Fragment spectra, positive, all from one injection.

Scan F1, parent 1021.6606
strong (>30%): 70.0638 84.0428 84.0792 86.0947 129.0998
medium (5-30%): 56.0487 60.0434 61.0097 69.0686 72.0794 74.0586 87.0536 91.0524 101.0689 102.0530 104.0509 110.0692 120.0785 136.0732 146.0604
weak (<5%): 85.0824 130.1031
Low-mass fragments fit 84.0792 C5H10N+, 74.0586 C3H8NO+, 72.0794 C4H10N+, 70.0638 C4H8N+, 69.0686 C5H9+, 60.0434 C2H6NO+, 56.0487 C3H6N+. Possible markers: 84.0792 (lysine or pipecolate immonium), 70.0638 (proline immonium). Formula: undetermined. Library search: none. It comes off at 330 s.

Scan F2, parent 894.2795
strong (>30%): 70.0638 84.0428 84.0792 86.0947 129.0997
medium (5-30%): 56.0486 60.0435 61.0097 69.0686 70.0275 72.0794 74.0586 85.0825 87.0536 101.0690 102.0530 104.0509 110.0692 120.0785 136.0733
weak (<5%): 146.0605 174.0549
Low-mass fragments fit 74.0586 C3H8NO+, 72.0794 C4H10N+, 70.0638 C4H8N+, 70.0275 C3H4NO+, 69.0686 C5H9+, 60.0435 C2H6NO+, 56.0486 C3H6N+. Possible markers: 70.0638 (proline immonium). Formula: undetermined. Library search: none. It comes off at 340 s.

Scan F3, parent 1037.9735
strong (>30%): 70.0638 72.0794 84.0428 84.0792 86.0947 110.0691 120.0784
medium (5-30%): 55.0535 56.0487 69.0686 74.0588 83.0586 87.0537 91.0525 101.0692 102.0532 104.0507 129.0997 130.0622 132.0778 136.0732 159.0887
Low-mass fragments fit 101.0692 C4H9N2O+, 87.0537 C3H7N2O+, 84.0792 C5H10N+, 74.0588 C3H8NO+, 72.0794 C4H10N+, 70.0638 C4H8N+, 69.0686 C5H9+, 56.0487 C3H6N+, 55.0535 C4H7+. Possible markers: 84.0792 (lysine or pipecolate immonium), 70.0638 (proline immonium). Formula: undetermined. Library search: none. It comes off at 339 s.

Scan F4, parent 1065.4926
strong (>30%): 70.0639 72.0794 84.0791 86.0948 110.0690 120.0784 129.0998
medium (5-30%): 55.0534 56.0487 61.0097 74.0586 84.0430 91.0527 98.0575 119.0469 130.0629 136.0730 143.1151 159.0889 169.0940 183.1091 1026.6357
Low-mass fragments fit 74.0586 C3H8NO+, 72.0794 C4H10N+, 70.0639 C4H8N+, 56.0487 C3H6N+, 55.0534 C4H7+. Possible markers: 70.0639 (proline immonium). Formula: undetermined. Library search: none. It comes off at 342 s.

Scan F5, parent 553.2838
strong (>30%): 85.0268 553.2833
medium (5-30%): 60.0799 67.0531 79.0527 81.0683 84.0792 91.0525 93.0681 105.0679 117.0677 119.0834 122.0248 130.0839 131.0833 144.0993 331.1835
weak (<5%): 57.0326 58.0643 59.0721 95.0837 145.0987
Low-mass fragments fit 84.0792 C5H10N+, 60.0799 C3H10N+. Formula: undetermined. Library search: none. It comes off at 332 s.

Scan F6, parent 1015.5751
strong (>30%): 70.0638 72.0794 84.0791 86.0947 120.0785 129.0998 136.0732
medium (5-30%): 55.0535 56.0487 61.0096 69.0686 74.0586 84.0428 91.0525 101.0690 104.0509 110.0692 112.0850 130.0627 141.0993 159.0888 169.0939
Low-mass fragments fit 74.0586 C3H8NO+, 72.0794 C4H10N+, 70.0638 C4H8N+, 69.0686 C5H9+, 56.0487 C3H6N+, 55.0535 C4H7+. Possible markers: 70.0638 (proline immonium). Formula: undetermined. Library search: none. It comes off at 331 s.

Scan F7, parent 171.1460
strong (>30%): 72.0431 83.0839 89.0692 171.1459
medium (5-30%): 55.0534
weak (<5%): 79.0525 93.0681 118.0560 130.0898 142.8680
Low-mass fragments fit 83.0839 C6H11+, 72.0431 C3H6NO+. Formula: undetermined. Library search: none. It comes off at 333 s.

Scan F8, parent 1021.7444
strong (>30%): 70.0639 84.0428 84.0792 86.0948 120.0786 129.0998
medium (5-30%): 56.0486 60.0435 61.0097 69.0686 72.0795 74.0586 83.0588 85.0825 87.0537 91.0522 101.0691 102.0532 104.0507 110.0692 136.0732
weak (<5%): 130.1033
Low-mass fragments fit 87.0537 C3H7N2O+, 84.0792 C5H10N+, 74.0586 C3H8NO+, 72.0795 C4H10N+, 70.0639 C4H8N+, 69.0686 C5H9+, 60.0435 C2H6NO+, 56.0486 C3H6N+. Possible markers: 84.0792 (lysine or pipecolate immonium), 70.0639 (proline immonium). Formula: undetermined. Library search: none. It comes off at 325 s.

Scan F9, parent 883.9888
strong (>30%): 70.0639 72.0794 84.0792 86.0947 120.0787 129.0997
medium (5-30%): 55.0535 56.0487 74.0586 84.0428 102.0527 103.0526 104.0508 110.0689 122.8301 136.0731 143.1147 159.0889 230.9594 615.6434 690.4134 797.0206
Low-mass fragments fit 84.0792 C5H10N+, 74.0586 C3H8NO+, 72.0794 C4H10N+, 70.0639 C4H8N+, 56.0487 C3H6N+, 55.0535 C4H7+. Possible markers: 84.0792 (lysine or pipecolate immonium), 70.0639 (proline immonium). Formula: undetermined. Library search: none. It comes off at 333 s.

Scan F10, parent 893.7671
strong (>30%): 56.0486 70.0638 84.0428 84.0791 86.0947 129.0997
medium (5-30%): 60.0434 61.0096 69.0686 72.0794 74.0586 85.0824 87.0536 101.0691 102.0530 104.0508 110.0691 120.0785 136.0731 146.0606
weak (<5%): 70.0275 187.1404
Low-mass fragments fit 74.0586 C3H8NO+, 72.0794 C4H10N+, 70.0638 C4H8N+, 69.0686 C5H9+, 60.0434 C2H6NO+, 56.0486 C3H6N+. Possible markers: 70.0638 (proline immonium). Formula: undetermined. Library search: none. It comes off at 338 s.

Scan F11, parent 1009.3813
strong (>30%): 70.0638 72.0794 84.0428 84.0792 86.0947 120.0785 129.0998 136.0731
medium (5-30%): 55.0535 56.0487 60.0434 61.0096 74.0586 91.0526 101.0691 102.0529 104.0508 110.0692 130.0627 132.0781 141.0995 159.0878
Low-mass fragments fit 74.0586 C3H8NO+, 72.0794 C4H10N+, 70.0638 C4H8N+, 60.0434 C2H6NO+, 56.0487 C3H6N+, 55.0535 C4H7+. Possible markers: 70.0638 (proline immonium). Formula: undetermined. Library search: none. It comes off at 334 s.

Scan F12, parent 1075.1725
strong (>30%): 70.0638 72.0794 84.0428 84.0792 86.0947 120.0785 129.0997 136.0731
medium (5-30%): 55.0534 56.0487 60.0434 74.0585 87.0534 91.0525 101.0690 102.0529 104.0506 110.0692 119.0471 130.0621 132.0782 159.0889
Low-mass fragments fit 74.0585 C3H8NO+, 72.0794 C4H10N+, 70.0638 C4H8N+, 60.0434 C2H6NO+, 56.0487 C3H6N+, 55.0534 C4H7+. Possible markers: 70.0638 (proline immonium). Formula: undetermined. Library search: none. It comes off at 340 s.

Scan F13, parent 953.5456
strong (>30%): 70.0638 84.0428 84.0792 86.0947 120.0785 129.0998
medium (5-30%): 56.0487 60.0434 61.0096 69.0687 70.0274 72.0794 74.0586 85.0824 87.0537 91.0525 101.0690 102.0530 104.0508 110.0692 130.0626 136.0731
Low-mass fragments fit 74.0586 C3H8NO+, 72.0794 C4H10N+, 70.0638 C4H8N+, 70.0274 C3H4NO+, 69.0687 C5H9+, 60.0434 C2H6NO+, 56.0487 C3H6N+. Possible markers: 70.0638 (proline immonium). Formula: undetermined. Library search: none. It comes off at 329 s.

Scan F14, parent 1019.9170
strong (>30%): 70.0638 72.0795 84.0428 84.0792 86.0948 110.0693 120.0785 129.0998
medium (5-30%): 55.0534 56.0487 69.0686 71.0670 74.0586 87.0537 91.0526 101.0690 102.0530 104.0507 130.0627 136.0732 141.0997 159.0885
Low-mass fragments fit 87.0537 C3H7N2O+, 84.0792 C5H10N+, 74.0586 C3H8NO+, 72.0795 C4H10N+, 70.0638 C4H8N+, 69.0686 C5H9+, 56.0487 C3H6N+, 55.0534 C4H7+. Possible markers: 84.0792 (lysine or pipecolate immonium), 70.0638 (proline immonium). Formula: undetermined. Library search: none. It comes off at 325 s.

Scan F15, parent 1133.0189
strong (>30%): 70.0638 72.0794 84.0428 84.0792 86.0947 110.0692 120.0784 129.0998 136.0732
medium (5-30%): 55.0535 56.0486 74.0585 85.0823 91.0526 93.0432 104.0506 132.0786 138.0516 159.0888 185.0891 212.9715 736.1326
Low-mass fragments fit 84.0792 C5H10N+, 74.0585 C3H8NO+, 72.0794 C4H10N+, 70.0638 C4H8N+, 56.0486 C3H6N+, 55.0535 C4H7+. Possible markers: 84.0792 (lysine or pipecolate immonium), 70.0638 (proline immonium). Formula: undetermined. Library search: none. It comes off at 331 s.

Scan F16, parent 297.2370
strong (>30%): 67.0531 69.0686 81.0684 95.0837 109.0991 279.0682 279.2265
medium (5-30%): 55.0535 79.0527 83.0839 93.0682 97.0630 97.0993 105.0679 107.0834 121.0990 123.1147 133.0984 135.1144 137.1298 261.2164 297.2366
Low-mass fragments fit 69.0686 C5H9+, 55.0535 C4H7+. Formula: undetermined. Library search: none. It comes off at 326 s.

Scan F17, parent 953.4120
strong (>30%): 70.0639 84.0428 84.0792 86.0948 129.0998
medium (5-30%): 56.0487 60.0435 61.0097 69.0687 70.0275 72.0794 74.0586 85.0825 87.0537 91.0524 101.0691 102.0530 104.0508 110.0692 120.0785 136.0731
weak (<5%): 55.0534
Low-mass fragments fit 87.0537 C3H7N2O+, 84.0792 C5H10N+, 74.0586 C3H8NO+, 72.0794 C4H10N+, 70.0639 C4H8N+, 70.0275 C3H4NO+, 69.0687 C5H9+, 60.0435 C2H6NO+, 56.0487 C3H6N+. Possible markers: 84.0792 (lysine or pipecolate immonium), 70.0639 (proline immonium). Formula: undetermined. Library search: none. It comes off at 327 s.

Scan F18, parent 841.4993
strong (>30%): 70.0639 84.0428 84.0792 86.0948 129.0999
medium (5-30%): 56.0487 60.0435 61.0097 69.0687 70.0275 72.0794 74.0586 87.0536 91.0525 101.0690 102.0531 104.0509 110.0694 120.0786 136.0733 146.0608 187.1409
Low-mass fragments fit 84.0792 C5H10N+, 74.0586 C3H8NO+, 72.0794 C4H10N+, 70.0639 C4H8N+, 70.0275 C3H4NO+, 69.0687 C5H9+, 60.0435 C2H6NO+, 56.0487 C3H6N+. Possible markers: 84.0792 (lysine or pipecolate immonium), 70.0639 (proline immonium). Formula: undetermined. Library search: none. It comes off at 333 s.

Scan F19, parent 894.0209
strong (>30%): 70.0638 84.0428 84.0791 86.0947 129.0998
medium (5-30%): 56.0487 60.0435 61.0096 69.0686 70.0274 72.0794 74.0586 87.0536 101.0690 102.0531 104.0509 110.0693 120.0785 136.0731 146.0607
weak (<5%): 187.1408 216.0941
Low-mass fragments fit 74.0586 C3H8NO+, 72.0794 C4H10N+, 70.0638 C4H8N+, 70.0274 C3H4NO+, 69.0686 C5H9+, 60.0435 C2H6NO+, 56.0487 C3H6N+. Possible markers: 70.0638 (proline immonium). Formula: undetermined. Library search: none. It comes off at 342 s.

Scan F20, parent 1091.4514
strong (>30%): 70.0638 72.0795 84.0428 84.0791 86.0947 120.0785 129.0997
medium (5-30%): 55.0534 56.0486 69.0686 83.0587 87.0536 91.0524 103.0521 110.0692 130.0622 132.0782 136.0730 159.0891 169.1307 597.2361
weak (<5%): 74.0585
Low-mass fragments fit 72.0795 C4H10N+, 70.0638 C4H8N+, 69.0686 C5H9+, 56.0486 C3H6N+, 55.0534 C4H7+. Possible markers: 70.0638 (proline immonium). Formula: undetermined. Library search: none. It comes off at 335 s.

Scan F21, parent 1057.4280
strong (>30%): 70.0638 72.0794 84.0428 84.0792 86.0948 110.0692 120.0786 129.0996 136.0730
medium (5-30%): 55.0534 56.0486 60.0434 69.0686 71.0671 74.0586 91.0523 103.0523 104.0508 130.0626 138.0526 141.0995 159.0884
Low-mass fragments fit 84.0792 C5H10N+, 74.0586 C3H8NO+, 72.0794 C4H10N+, 70.0638 C4H8N+, 69.0686 C5H9+, 60.0434 C2H6NO+, 56.0486 C3H6N+, 55.0534 C4H7+. Possible markers: 84.0792 (lysine or pipecolate immonium), 70.0638 (proline immonium). Formula: undetermined. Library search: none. It comes off at 332 s.

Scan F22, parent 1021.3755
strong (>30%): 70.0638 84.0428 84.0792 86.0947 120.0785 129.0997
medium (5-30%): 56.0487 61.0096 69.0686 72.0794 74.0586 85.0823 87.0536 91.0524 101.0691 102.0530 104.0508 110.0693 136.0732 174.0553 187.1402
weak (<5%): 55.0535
Low-mass fragments fit 84.0792 C5H10N+, 74.0586 C3H8NO+, 72.0794 C4H10N+, 70.0638 C4H8N+, 69.0686 C5H9+, 56.0487 C3H6N+. Possible markers: 84.0792 (lysine or pipecolate immonium), 70.0638 (proline immonium). Formula: undetermined. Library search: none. It comes off at 331 s.

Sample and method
Source: Mus musculus
Acquired on: Q Exactive
Study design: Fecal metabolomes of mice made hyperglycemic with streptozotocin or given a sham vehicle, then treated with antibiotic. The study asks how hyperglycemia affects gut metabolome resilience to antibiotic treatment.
Method: Q Exactive
Strain: C57BL/6J
Material: feces
Title: Hyperglycemic Gut Antibiotic Resilience
MassIVE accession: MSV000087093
